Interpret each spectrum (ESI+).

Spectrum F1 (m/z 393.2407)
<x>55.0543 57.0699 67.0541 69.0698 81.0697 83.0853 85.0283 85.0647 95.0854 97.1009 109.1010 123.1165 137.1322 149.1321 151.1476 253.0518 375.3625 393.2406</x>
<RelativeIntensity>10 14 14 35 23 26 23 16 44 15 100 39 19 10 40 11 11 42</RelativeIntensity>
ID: Likely the lipid MG 18:2 (C21H38O4, [M+K]+). This ion alone may not settle the call. Confidence 0.80. Observed at 355 s. CE 32.
Fragment ions: 55.0543 C4H7+ | 57.0699 C4H9+ | 67.0541 C5H7+ | 69.0698 C5H9+ | 81.0697 C6H9+ | 83.0853 C6H11+ | 85.0283 C4H5O2+ | 85.0647 C5H9O+ | 95.0854 C7H11+ | 97.1009 C7H13+ | 109.1010 C8H13+ | 137.1322 C10H17+ | 149.1321 C11H17+ | 151.1476 C11H19+ | 393.2406 precursor

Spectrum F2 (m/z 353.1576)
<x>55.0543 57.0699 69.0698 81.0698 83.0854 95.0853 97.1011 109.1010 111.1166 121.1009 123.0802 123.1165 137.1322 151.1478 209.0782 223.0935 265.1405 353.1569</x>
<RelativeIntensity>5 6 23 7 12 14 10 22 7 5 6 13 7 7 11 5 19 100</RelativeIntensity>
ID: C16H26NaO7+; most likely C16H26O7 as [M+Na]+. No structure assigned. Confidence 0.73. The spectrum may be mixed. Observed at 356 s. CE 32.
Fragment ions: 55.0543 C4H7+ | 57.0699 C4H9+ | 69.0698 C5H9+ | 81.0698 C6H9+ | 83.0854 C6H11+ | 95.0853 C7H11+ | 97.1011 C7H13+ | 109.1010 C8H13+ | 111.1166 C8H15+ | 137.1322 C10H17+ | 151.1478 C11H19+ | 209.0782 C9H14NaO4+ (C7H12O3 lost) | 223.0935 C10H16NaO4+ (C6H10O3 lost) | 265.1405 C13H22NaO4+ (C3H4O3 lost) | 353.1569 precursor

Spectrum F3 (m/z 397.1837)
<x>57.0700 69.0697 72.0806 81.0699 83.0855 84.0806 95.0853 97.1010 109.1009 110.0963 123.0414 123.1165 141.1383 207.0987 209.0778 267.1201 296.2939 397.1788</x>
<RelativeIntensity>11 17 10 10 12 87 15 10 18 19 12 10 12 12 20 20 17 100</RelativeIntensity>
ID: Low-mass fragments fit 141.1383 C8H17N2+, 110.0963 C7H12N+, 109.1009 C8H13+, 97.1010 C7H13+, 95.0853 C7H11+, 84.0806 C5H10N+, 83.0855 C6H11+, 81.0699 C6H9+, 72.0806 C4H10N+, 69.0697 C5H9+, 57.0700 C4H9+. Commonly read as 84.0806 (lysine or pipecolate immonium), though other structures fit. Ranked ion formulas (unconfirmed): C16H25N6O6+ (score 0.14, explains 91%). The spectrum may be mixed. Observed at 356 s. CE 32.

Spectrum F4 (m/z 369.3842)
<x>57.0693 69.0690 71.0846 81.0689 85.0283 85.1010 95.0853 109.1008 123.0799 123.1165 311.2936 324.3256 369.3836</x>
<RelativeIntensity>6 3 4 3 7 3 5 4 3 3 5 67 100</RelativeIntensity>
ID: Tentatively Stearamidopropyl dimethylamine, CCCCCCCCCCCCCCCCCC(=O)NCCCN(C)C or a related isomer (C23H48N2O, [M+H]+). Confidence 0.69. Observed at 362 s. CE 32.
Candidates for C23H48N2O [M+H]+, with the chance of each: Stearamidopropyl dimethylamine, CCCCCCCCCCCCCCCCCC(=O)NCCCN(C)C 0.69 | N-[3-(dimethylamino)propyl]-16-methylheptadecanamide, CC(C)CCCCCCCCCCCCCCC(=O)NCCCN(C)C 0.05 | none of these 0.26
Fragment ions: 57.0693 C4H9+ | 69.0690 C5H9+ | 71.0846 C5H11+ | 81.0689 C6H9+ | 85.1010 C6H13+ | 95.0853 C7H11+ | 109.1008 C8H13+ | 324.3256 C21H42NO+ (C2H7N lost) | 369.3836 precursor

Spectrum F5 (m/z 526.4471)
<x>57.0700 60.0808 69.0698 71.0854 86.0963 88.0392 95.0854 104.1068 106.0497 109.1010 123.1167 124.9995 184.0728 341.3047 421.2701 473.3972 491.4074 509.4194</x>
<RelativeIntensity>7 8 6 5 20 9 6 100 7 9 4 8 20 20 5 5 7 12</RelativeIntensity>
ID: Ion formula probably C31H60NO5+. Confidence 0.68. The spectrum may be mixed. Observed at 362 s. CE 32.
Fragment ions: 57.0700 C4H9+ | 69.0698 C5H9+ | 71.0854 C5H11+ | 95.0854 C7H11+ | 109.1010 C8H13+ | 184.0728 C9H12O4+• | 341.3047 C21H41O3+ (C10H19NO2 lost) | 473.3972 C31H53O3+ (2 H2O + NH3 lost) | 491.4074 C31H55O4+ (H2O + NH3 lost) | 509.4194 C31H57O5+ (NH3 lost)

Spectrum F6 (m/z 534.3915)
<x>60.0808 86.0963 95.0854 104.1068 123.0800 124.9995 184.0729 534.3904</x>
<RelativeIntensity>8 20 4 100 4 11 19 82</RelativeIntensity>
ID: Likely the lipid LPC O-20:2 (C28H56NO6P, [M+H]+). Confidence 0.82. Observed at 364 s. CE 32.
Fragment ions: 60.0808 C3H10N+ | 86.0963 C5H12N+ | 95.0854 C7H11+ | 104.1068 C5H14NO+ | 124.9995 C2H6O4P+ | 184.0729 C5H15NO4P+ | 534.3904 precursor

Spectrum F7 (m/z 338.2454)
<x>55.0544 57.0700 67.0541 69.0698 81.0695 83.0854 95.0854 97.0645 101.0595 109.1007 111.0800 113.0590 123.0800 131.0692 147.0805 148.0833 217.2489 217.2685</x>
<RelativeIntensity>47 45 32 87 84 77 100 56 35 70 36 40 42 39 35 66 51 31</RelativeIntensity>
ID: Low-mass fragments fit 109.1007 C8H13+, 95.0854 C7H11+, 83.0854 C6H11+, 81.0695 C6H9+, 69.0698 C5H9+, 67.0541 C5H7+, 57.0700 C4H9+, 55.0544 C4H7+. Observed at 366 s. CE 32.

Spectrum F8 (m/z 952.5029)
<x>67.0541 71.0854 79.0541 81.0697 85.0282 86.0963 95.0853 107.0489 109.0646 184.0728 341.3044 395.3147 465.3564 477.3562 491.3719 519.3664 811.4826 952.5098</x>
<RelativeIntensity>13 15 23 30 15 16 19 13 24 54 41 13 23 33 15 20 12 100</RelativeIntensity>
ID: Losses from the precursor: C2H8NO4P to 811.4826. Low-mass fragments fit 95.0853 C7H11+, 86.0963 C5H12N+, 85.0282 C4H5O2+, 81.0697 C6H9+, 79.0541 C6H7+, 71.0854 C5H11+, 67.0541 C5H7+. Observed at 368 s. CE 32.

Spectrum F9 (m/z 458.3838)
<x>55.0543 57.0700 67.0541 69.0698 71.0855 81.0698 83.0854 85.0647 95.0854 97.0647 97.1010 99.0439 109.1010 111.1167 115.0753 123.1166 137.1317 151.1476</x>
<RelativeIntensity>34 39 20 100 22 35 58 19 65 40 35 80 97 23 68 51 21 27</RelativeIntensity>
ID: C26H52NO5+; most likely C26H48O5 as [M+NH4]+. No structure assigned. Confidence 0.80. Observed at 372 s. CE 32.
Fragment ions: 55.0543 C4H7+ | 57.0700 C4H9+ | 67.0541 C5H7+ | 69.0698 C5H9+ | 71.0855 C5H11+ | 81.0698 C6H9+ | 83.0854 C6H11+ | 85.0647 C5H9O+ | 95.0854 C7H11+ | 97.0647 C6H9O+ | 97.1010 C7H13+ | 99.0439 C5H7O2+ | 109.1010 C8H13+ | 111.1167 C8H15+ | 115.0753 C6H11O2+ | 137.1317 C10H17+ | 151.1476 C11H19+

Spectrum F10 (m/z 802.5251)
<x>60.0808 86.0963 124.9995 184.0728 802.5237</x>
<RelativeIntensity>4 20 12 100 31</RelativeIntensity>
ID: Ion formula probably C42H77NO11P+. Confidence 0.79. Observed at 373 s. CE 32.
Fragment ions: 60.0808 C3H10N+ | 86.0963 C5H12N+ | 124.9995 C2H6O4P+ | 184.0728 C5H15NO4P+ | 802.5237 precursor

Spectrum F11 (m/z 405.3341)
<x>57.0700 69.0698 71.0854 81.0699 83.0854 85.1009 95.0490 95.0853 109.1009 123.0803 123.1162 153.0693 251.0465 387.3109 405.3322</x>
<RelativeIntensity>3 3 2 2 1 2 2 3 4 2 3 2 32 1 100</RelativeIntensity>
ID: Ion formula C24H46NaO3+; adduct and structure open. This ion alone may not settle the call. Observed at 374 s. CE 32.

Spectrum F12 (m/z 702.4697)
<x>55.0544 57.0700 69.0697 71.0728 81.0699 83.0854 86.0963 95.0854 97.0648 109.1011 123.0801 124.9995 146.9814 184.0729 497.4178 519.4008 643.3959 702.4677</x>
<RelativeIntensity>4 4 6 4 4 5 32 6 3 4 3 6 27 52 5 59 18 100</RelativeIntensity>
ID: Losses from the precursor: C3H9N to 643.3959. Low-mass fragments fit 109.1011 C8H13+, 95.0854 C7H11+, 86.0963 C5H12N+, 83.0854 C6H11+, 81.0699 C6H9+, 69.0697 C5H9+, 57.0700 C4H9+, 55.0544 C4H7+. Ranked ion formulas (unconfirmed): C35H70NNaO9P+ (score 0.20, explains 97%). Observed at 374 s. CE 32.

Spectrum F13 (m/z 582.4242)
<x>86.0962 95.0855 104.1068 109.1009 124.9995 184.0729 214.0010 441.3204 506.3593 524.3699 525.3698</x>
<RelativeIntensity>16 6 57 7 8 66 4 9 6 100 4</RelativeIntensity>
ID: Low-mass fragments fit 109.1009 C8H13+, 104.1068 C5H14NO+, 95.0855 C7H11+, 86.0962 C5H12N+. Commonly read as 104.1068 (choline), though other structures fit. Observed at 380 s. CE 32.

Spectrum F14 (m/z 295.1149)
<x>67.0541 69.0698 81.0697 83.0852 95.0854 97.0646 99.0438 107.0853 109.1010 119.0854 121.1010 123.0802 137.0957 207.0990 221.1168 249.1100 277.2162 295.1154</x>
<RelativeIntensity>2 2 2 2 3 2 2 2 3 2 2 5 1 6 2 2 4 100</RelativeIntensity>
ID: Ion formula probably C13H20NaO6+. Confidence 0.76. Observed at 382 s. CE 32.
Fragment ions: 67.0541 C5H7+ | 69.0698 C5H9+ | 81.0697 C6H9+ | 83.0852 C6H11+ | 95.0854 C7H11+ | 97.0646 C6H9O+ (C7H11NaO5 lost) | 99.0438 C5H7O2+ (C8H13NaO4 lost) | 107.0853 C8H11+ (C5H9NaO6 lost) | 109.1010 C8H13+ (C5H7NaO6 lost) | 119.0854 C9H11+ (C4H9NaO6 lost) | 137.0957 C9H13O+ (C4H7NaO5 lost) | 207.0990 C10H16NaO3+ (C3H4O3 lost) | 221.1168 C13H17O3+ (H3NaO3 lost) | 249.1100 C12H18NaO4+ (CH2O2 lost) | 295.1154 precursor

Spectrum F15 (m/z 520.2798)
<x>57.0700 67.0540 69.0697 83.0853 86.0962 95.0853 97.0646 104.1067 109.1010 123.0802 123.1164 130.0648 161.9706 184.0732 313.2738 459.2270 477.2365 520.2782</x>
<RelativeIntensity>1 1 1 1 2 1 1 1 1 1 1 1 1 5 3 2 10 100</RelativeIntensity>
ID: C23H48KNO7P+; most likely C23H48NO7P as [M+K]+. No structure assigned. This ion alone may not settle the call. Confidence 0.83. Observed at 385 s. CE 32.
Fragment ions: 57.0700 C4H9+ | 67.0540 C5H7+ | 69.0697 C5H9+ | 83.0853 C6H11+ | 86.0962 C5H12N+ | 95.0853 C7H11+ | 97.0646 C6H9O+ | 104.1067 C5H14NO+ | 109.1010 C8H13+ | 130.0648 C9H8N+ | 161.9706 C2H6KNO3P+ | 313.2738 C19H37O3+ | 459.2270 C21H41KO6P+ (C2H7NO lost) | 477.2365 C21H43KO7P+ (C2H5N lost) | 520.2782 precursor

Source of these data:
Source: Mus musculus
Instrument: Thermo Q Exactive HF hybrid Orbitrap
Medium: standard chow diet
Material: liver
Title: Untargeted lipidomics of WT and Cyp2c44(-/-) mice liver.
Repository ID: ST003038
